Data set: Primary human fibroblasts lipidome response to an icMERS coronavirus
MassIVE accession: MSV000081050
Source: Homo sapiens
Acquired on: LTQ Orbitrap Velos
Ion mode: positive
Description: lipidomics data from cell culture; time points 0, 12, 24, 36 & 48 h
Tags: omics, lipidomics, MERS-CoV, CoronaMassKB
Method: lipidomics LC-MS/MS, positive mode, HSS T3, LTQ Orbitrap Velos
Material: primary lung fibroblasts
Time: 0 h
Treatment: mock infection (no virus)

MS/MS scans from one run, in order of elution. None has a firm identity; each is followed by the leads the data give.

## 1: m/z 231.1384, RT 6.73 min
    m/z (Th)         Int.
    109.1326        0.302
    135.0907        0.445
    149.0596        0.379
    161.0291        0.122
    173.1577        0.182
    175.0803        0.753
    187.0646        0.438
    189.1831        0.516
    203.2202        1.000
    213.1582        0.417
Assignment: The ion is C15H19O2+. This scan alone may not settle the call. Some main peaks are unassigned, so the spectrum may be mixed.

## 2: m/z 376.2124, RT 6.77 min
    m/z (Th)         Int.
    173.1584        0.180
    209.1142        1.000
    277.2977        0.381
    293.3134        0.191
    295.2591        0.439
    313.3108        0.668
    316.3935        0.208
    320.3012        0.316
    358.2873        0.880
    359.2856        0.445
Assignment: Tentative composition C21H30NO5+. This scan alone may not settle the call. Some main peaks are unassigned, so the spectrum may be mixed.

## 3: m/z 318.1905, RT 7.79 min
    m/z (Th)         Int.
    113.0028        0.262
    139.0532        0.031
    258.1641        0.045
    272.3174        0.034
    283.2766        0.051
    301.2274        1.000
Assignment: Tentative composition C15H28NO6+. This scan alone may not settle the call. Some main peaks are unassigned, so the spectrum may be mixed.
